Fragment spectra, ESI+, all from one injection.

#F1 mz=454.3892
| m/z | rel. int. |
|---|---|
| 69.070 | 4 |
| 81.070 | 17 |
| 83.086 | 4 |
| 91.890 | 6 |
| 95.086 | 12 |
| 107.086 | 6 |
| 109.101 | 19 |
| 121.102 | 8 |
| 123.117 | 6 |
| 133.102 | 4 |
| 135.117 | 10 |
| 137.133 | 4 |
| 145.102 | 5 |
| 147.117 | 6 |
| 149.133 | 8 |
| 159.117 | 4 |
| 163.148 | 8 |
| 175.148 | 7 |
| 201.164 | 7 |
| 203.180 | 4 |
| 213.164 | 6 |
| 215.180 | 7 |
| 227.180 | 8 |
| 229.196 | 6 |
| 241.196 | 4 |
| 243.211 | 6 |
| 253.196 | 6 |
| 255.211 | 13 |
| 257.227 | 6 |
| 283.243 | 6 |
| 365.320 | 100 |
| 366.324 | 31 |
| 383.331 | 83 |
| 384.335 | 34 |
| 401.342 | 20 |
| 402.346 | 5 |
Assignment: Likely 5beta-cholestane-3alpha,7alpha,12alpha,26-tetrol, CC(CO)CCCC(C)C1CCC2C3C(O)CC4CC(O)CCC4(C)C3CC(O)C12C or a close isomer (C27H48O4, [M+NH4]+). Likely class: Steroids and steroid derivatives. RT 5.0 min.
Peak assignments: 81.070 C6H9+ | 95.086 C7H11+ | 107.086 C8H11+ | 109.101 C8H13+ | 121.102 C9H13+ | 123.117 C9H15+ | 135.117 C10H15+ | 145.102 C11H13+ | 147.117 C11H15+ | 149.133 C11H17+ | 159.117 C12H15+ | 163.148 C12H19+ | 175.148 C13H19+ | 201.164 C15H21+ | 203.180 C15H23+ | 213.164 C16H21+ | 215.180 C16H23+ | 227.180 C17H23+ | 229.196 C17H25+ | 243.211 C18H27+ | 365.320 C27H41+ (H11NO4 lost) | 383.331 C27H43O+ (H9NO3 lost) | 401.342 C27H45O2+ (2 H2O + NH3 lost)
Ranked candidates for C27H48O4 [M+NH4]+: 11% Cholestane-3,7,12,25-tetrol, CC(CCCC(C)(C)O)C1CCC2C3C(O)CC4CC(O)CCC4(C)C3CC(O)C12C | 8% 5beta-cholestane-3alpha,7alpha,12alpha,26-tetrol, CC(CO)CCCC(C)C1CCC2C3C(O)CC4CC(O)CCC4(C)C3CC(O)C12C | 5% 5beta-cholestane-3alpha,7alpha,12alpha,24-tetrol, CC(C)C(O)CCC(C)C1CCC2C3C(O)CC4CC(O)CCC4(C)C3CC(O)C12C | 3% 5beta-Cholestane-3alpha,7alpha,12alpha,23-tetrol, CC(C)CC(O)CC(C)C1CCC2C3C(O)CC4CC(O)CCC4(C)C3CC(O)C12C | 73% none of these

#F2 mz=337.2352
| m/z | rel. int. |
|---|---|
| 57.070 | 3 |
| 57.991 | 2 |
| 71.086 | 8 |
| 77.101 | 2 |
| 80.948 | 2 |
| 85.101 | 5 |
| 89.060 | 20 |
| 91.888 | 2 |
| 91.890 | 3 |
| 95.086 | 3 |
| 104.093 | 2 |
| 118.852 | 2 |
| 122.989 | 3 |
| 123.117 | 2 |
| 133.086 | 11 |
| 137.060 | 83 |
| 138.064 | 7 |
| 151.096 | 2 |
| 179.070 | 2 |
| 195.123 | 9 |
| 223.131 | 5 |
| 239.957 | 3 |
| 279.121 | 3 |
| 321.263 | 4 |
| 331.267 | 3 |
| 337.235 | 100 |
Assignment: Ion formula probably C18H34NaO4+. This scan alone may not settle the call. RT 5.0 min.
Peak assignments: 71.086 C5H11+ | 85.101 C6H13+ | 137.060 C8H9O2+ | 223.131 C11H20NaO3+ | 337.235 precursor

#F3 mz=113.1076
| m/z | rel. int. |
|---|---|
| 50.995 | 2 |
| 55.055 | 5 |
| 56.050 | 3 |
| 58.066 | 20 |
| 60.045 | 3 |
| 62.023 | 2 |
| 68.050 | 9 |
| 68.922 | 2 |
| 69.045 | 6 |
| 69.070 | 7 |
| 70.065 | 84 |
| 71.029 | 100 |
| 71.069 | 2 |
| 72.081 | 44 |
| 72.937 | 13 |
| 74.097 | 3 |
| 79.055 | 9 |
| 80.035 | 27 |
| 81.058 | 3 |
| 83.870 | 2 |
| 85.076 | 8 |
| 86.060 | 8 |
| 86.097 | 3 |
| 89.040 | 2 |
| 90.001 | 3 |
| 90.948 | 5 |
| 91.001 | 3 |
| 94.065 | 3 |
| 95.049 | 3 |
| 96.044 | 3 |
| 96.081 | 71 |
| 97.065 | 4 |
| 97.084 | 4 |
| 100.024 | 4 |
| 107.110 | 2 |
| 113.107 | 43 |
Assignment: Composition C6H13N2+; not identified further. RT 4.9 min.
Peak assignments: 55.055 C4H7+ (C2H6N2 lost) | 58.066 C3H8N+ (C3H5N lost) | 68.050 C4H6N+ (C2H7N lost) | 69.045 C3H5N2+ (C3H8 lost) | 69.070 C5H9+ (CH4N2 lost) | 70.065 C4H8N+ (C2H5N lost) | 72.081 C4H10N+ (C2H3N lost) | 85.076 C4H9N2+ (C2H4 lost) | 96.081 C6H10N+ (NH3 lost) | 113.107 precursor

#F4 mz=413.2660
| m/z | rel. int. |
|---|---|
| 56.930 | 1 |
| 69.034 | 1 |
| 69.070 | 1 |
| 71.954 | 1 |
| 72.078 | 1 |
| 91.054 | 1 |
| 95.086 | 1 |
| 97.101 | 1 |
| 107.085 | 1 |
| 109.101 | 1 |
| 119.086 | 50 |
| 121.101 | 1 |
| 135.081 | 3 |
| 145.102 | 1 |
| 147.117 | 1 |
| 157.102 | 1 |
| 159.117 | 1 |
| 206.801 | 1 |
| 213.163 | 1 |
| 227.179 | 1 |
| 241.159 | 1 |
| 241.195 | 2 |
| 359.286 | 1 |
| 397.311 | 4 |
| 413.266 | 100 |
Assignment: [M+Na]+ of C24H38O4; a weak lead is 7alpha-hydroxy-3-oxo-5beta-cholan-24-oate, CC(CCC(=O)O)C1CCC2C3C(O)CC4CC(=O)CCC4(C)C3CCC12C or something close to it. RT 5.0 min.
Peak assignments: 119.086 C9H11+ | 135.081 C9H11O+ | 413.266 precursor
Ranked candidates for C24H38O4 [M+Na]+: 26% 7alpha-hydroxy-3-oxo-5beta-cholan-24-oate, CC(CCC(=O)O)C1CCC2C3C(O)CC4CC(=O)CCC4(C)C3CCC12C | 17% CC(CCC(=O)O)C1CCC2C3CC(=O)C4CC(O)CCC4(C)C3CCC12C | 13% Apocholic acid, CC(CCC(=O)O)C1CCC2=C3CCC4CC(O)CCC4(C)C3CC(O)C21C | 7% 3beta-Hydroxy-11-oxo-5beta-cholan-24-oic Acid, CC(CCC(=O)O)C1CCC2C3CCC4CC(O)CCC4(C)C3C(=O)CC12C | 37% none of these

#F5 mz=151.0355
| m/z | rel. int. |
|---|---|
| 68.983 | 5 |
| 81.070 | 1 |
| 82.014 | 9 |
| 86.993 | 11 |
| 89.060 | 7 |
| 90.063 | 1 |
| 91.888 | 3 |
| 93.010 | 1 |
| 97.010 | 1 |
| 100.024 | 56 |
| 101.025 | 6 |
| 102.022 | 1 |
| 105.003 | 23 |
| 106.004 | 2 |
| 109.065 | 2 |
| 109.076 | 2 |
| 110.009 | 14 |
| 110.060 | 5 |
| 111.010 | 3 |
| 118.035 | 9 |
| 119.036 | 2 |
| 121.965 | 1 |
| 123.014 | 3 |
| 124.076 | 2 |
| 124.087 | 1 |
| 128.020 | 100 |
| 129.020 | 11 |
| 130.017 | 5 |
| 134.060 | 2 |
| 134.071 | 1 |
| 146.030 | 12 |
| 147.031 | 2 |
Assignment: Likely magnesium adduct ion: MgC5H7N2O2+. RT 5.1 min.

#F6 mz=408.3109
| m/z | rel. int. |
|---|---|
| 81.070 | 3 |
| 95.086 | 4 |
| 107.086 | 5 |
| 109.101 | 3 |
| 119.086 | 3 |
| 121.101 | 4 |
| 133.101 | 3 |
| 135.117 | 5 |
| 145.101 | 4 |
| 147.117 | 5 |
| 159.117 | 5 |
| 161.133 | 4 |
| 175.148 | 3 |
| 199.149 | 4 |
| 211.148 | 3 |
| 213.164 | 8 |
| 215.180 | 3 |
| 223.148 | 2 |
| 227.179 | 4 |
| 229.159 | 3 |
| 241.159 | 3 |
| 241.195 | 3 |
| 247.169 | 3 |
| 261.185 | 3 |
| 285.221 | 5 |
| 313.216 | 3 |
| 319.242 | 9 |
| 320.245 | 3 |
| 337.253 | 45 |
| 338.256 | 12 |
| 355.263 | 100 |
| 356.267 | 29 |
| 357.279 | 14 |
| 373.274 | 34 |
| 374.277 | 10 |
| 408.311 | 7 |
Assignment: [M+NH4]+ of C24H38O4; a weak lead is 7alpha-hydroxy-3-oxo-5beta-cholan-24-oate, CC(CCC(=O)O)C1CCC2C3C(O)CC4CC(=O)CCC4(C)C3CCC12C or something close to it. Likely class: Steroids and steroid derivatives. RT 5.0 min.
Peak assignments: 107.086 C8H11+ | 121.101 C9H13+ | 135.117 C10H15+ | 147.117 C11H15+ | 159.117 C12H15+ | 213.164 C16H21+ | 319.242 C24H31+ (H11NO4 lost) | 337.253 C24H33O+ (H9NO3 lost) | 355.263 C24H35O2+ (2 H2O + NH3 lost) | 373.274 C24H37O3+ (H2O + NH3 lost) | 408.311 precursor
Ranked candidates for C24H38O4 [M+NH4]+: 42% 7alpha-hydroxy-3-oxo-5beta-cholan-24-oate, CC(CCC(=O)O)C1CCC2C3C(O)CC4CC(=O)CCC4(C)C3CCC12C | 24% 12alpha-hydroxy-3-oxo-5beta-cholan-24-oate, CC(CCC(=O)O)C1CCC2C3CCC4CC(=O)CCC4(C)C3CC(O)C12C | 6% 3beta-Hydroxy-11-oxo-5beta-cholan-24-oic Acid, CC(CCC(=O)O)C1CCC2C3CCC4CC(O)CCC4(C)C3C(=O)CC12C | 5% CC(CCC(=O)O)C1CCC2C3CC(=O)C4CC(O)CCC4(C)C3CCC12C | 23% none of these

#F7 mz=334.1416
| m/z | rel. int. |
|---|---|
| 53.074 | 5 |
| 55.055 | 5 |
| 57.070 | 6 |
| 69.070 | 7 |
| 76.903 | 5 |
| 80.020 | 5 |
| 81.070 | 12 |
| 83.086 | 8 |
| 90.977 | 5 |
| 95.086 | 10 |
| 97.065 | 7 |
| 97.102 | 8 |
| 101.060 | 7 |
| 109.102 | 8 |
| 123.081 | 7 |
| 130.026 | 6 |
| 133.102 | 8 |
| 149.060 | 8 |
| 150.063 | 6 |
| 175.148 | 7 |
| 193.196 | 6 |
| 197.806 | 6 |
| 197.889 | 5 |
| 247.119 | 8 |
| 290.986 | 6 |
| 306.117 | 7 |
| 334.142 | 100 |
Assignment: Ion formula probably C19H21NNaO3+. RT 5.0 min.
Peak assignments: 55.055 C4H7+ | 57.070 C4H9+ | 69.070 C5H9+ | 81.070 C6H9+ | 83.086 C6H11+ | 95.086 C7H11+ | 97.065 C6H9O+ | 97.102 C7H13+ | 101.060 C5H9O2+ | 109.102 C8H13+ | 123.081 C8H11O+ | 130.026 C6H5NNaO+ | 133.102 C10H13+ | 149.060 C9H9O2+ | 175.148 C13H19+ | 334.142 precursor

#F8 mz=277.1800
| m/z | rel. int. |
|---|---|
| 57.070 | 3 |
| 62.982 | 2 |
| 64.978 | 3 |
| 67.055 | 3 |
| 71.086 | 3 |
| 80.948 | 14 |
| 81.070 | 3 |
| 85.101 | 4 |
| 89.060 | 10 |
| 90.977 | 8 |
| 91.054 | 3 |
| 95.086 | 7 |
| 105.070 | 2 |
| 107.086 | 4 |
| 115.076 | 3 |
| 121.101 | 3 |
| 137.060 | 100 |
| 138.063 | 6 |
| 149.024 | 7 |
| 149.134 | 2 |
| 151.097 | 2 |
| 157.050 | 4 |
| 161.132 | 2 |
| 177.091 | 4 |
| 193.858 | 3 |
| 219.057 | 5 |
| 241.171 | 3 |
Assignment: [M+H]+ of C17H24O3; a weak lead is shogaol, CCCCCC=CC(=O)CCc1ccc(O)c(OC)c1 or something close to it. RT 5.1 min.
Peak assignments: 95.086 C7H11+ | 137.060 C8H9O2+ | 149.024 C8H5O3+ | 177.091 C11H13O2+
Ranked candidates for C17H24O3 [M+H]+: 21% shogaol, CCCCCC=CC(=O)CCc1ccc(O)c(OC)c1 | 5% 2-(4-hydroxyphenyl)ethenyl nonanoate, CCCCCCCCC(=O)OC=Cc1ccc(O)cc1 | 74% none of these

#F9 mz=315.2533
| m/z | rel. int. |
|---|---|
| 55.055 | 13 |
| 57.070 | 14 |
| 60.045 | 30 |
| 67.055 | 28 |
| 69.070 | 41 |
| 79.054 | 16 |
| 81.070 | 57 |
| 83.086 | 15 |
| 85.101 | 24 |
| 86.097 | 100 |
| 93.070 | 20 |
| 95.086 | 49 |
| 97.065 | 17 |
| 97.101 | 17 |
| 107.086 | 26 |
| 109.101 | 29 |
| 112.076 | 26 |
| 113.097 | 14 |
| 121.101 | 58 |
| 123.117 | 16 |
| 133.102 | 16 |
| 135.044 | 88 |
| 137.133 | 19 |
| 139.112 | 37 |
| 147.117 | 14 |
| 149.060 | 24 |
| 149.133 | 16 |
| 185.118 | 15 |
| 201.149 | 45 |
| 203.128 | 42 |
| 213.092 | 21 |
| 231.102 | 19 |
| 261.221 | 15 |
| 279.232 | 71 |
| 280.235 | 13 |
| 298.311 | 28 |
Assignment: Precursor loses 2 H2O to 279.232, 3 H2O to 261.221. By mass alone: 139.112 C9H15O+, 137.133 C10H17+, 123.117 C9H15+, 113.097 C7H13O+, 112.076 C6H10NO+, 109.101 C8H13+, 107.086 C8H11+, 97.101 C7H13+, 97.065 C6H9O+, 95.086 C7H11+, 93.070 C7H9+, 86.097 C5H12N+, 85.101 C6H13+, 83.086 C6H11+, 81.070 C6H9+, 79.054 C6H7+, 69.070 C5H9+, 67.055 C5H7+, 60.045 C2H6NO+, 57.070 C4H9+, 55.055 C4H7+. RT 5.1 min.

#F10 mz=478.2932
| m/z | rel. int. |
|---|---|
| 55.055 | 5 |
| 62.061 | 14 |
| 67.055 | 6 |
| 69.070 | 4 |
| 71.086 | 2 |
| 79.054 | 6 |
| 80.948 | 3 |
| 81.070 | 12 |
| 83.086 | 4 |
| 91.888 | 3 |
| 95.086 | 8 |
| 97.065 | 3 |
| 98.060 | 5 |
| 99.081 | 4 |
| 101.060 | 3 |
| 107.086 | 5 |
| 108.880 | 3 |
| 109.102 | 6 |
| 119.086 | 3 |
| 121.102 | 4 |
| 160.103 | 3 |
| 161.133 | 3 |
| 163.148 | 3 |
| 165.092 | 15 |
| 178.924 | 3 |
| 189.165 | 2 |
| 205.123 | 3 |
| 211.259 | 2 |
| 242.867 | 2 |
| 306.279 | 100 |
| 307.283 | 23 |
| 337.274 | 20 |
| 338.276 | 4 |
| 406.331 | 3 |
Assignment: [M+H]+ of C23H44NO7P; a weak lead is GP-NAE 18:2, CCCCCC=CCC=CCCCCCCCC(=O)NCCOP(=O)(O)OCC(O)CO or something close to it. Likely class: Glycerophospholipids. RT 5.1 min.
Peak assignments: 55.055 C4H7+ | 62.061 C2H8NO+ | 67.055 C5H7+ | 79.054 C6H7+ | 81.070 C6H9+ | 95.086 C7H11+ | 98.060 C5H8NO+ | 107.086 C8H11+ | 109.102 C8H13+ | 165.092 C10H13O2+ | 306.279 C20H36NO+ | 337.274 C21H37O3+
Ranked candidates for C23H44NO7P [M+H]+: 55% GP-NAE 18:2, CCCCCC=CCC=CCCCCCCCC(=O)NCCOP(=O)(O)OCC(O)CO | 45% none of these

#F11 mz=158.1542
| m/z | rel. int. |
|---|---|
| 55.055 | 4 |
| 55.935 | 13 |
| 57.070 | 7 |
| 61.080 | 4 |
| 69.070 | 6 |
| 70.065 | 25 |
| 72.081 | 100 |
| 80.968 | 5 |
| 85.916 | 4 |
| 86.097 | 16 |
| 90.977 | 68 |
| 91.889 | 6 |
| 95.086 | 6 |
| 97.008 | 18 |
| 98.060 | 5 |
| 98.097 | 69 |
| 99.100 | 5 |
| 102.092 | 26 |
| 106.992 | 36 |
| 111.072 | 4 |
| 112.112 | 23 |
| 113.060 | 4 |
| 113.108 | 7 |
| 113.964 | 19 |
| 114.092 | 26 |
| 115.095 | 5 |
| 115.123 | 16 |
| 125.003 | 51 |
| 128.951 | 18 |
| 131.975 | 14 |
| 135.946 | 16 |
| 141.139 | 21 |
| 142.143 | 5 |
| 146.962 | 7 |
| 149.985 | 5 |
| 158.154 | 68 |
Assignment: Likely formula C9H19NO ([M+H]+, ion C9H20NO+). RT 4.9 min.

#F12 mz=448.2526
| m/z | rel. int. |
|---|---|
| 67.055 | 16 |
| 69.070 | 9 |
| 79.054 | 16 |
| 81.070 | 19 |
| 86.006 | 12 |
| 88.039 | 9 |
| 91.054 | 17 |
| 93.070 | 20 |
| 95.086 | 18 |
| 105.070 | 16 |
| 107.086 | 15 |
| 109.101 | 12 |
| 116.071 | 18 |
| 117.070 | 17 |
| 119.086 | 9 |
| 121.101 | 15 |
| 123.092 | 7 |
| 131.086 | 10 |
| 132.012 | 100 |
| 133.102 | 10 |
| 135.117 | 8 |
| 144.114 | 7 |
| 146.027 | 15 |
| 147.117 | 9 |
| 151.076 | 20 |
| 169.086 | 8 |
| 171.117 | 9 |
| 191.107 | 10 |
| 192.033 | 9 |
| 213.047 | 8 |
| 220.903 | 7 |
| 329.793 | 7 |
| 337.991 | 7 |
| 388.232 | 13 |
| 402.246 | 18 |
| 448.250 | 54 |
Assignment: Ion formula probably C25H38NO4S+. This scan alone may not settle the call. RT 4.9 min.
Peak assignments: 67.055 C5H7+ | 69.070 C5H9+ | 79.054 C6H7+ | 81.070 C6H9+ | 86.006 C3H4NS+ | 88.039 C3H6NO2+ | 91.054 C7H7+ | 93.070 C7H9+ | 95.086 C7H11+ | 105.070 C8H9+ | 107.086 C8H11+ | 109.101 C8H13+ | 116.071 C5H10NO2+ | 117.070 C9H9+ | 119.086 C9H11+ | 121.101 C9H13+ | 131.086 C10H11+ | 132.012 C4H6NO2S+ | 133.102 C10H13+ | 135.117 C10H15+ | 146.027 C5H8NO2S+ | 147.117 C11H15+ | 151.076 C9H11O2+ | 169.086 C9H13O3+ | 171.117 C13H15+ | 191.107 C12H15O2+ | 192.033 C6H10NO4S+ | 388.232 C23H34NO2S+ (C2H4O2 lost) | 402.246 C24H36NO2S+ (CH2O2 lost) | 448.250 precursor

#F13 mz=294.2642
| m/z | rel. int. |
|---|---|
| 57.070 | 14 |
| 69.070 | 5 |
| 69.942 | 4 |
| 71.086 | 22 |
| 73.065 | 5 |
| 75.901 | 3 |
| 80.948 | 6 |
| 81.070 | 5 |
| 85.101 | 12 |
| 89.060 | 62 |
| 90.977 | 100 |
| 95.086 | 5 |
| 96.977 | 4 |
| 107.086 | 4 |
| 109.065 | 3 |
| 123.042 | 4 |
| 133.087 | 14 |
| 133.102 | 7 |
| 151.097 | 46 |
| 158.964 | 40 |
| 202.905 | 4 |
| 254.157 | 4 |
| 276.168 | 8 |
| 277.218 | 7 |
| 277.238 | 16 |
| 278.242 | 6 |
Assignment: Likely formula C15H32O4 ([M+NH4]+, ion C15H36NO4+). Likely class: Organooxygen compounds. RT 5.1 min.
Peak assignments: 57.070 C4H9+ | 69.070 C5H9+ | 71.086 C5H11+ | 73.065 C4H9O+ | 81.070 C6H9+ | 85.101 C6H13+ | 95.086 C7H11+ | 107.086 C8H11+ | 133.102 C10H13+ | 151.097 C6H15O4+ | 277.238 C15H33O4+ (NH3 lost)
Ranked candidates for C15H32O4 [M+NH4]+: 49% 2-[2-(2-nonoxyethoxy)ethoxy]ethanol, CCCCCCCCCOCCOCCOCCO | 4% 2-[2-[2-(7-methyloctoxy)ethoxy]ethoxy]ethanol, CC(C)CCCCCCOCCOCCOCCO | 4% 2-[2-[2-(6-methyloctoxy)ethoxy]ethoxy]ethanol, CCC(C)CCCCCOCCOCCOCCO | 43% none of these

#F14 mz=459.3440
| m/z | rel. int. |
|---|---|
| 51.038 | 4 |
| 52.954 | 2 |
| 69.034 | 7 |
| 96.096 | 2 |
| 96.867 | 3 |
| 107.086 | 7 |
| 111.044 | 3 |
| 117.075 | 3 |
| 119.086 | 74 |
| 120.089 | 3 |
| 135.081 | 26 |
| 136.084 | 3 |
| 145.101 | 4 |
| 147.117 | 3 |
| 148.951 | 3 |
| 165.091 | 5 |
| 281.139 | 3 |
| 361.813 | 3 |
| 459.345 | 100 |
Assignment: Ion formula probably C27H48NaO4+. This ion alone may not settle the call. RT 5.0 min.
Peak assignments: 69.034 C4H5O+ | 107.086 C8H11+ | 119.086 C9H11+ | 135.081 C9H11O+ | 145.101 C11H13+ | 147.117 C11H15+ | 165.091 C10H13O2+ | 459.345 precursor

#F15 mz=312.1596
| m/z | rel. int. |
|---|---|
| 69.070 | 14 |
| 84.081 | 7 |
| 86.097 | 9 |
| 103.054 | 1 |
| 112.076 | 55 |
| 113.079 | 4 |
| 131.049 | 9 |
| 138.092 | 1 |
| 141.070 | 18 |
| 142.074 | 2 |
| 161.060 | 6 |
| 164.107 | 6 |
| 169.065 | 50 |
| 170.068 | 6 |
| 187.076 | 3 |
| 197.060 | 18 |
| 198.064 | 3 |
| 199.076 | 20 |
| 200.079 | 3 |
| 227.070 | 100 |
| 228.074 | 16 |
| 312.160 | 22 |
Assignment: Likely Piperettine, O=C(C=CC=CC=Cc1ccc2c(c1)OCO2)N1CCCCC1 (C19H21NO3, [M+H]+). Likely class: Benzodioxoles. RT 5.0 min.
Peak assignments: 69.070 C5H9+ | 84.081 C5H10N+ tetrahydropyridinium (piperidine type) | 86.097 C5H12N+ | 112.076 C6H10NO+ | 131.049 C9H7O+ | 141.070 C11H9+ | 161.060 C10H9O2+ | 164.107 C10H14NO+ | 169.065 C12H9O+ | 197.060 C13H9O2+ | 199.076 C13H11O2+ | 227.070 C14H11O3+ (C5H11N lost) | 312.160 precursor
Ranked candidates for C19H21NO3 [M+H]+: 72% Piperettine, O=C(C=CC=CC=Cc1ccc2c(c1)OCO2)N1CCCCC1 | 28% none of these

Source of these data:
Sample origin: Homo sapiens
Acquired on: Q Exactive
Preparation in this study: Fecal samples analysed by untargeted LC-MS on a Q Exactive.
Material: feces
Clinical group: inflammatory bowel disease
Title: IBD Stool Samples Metabolomics
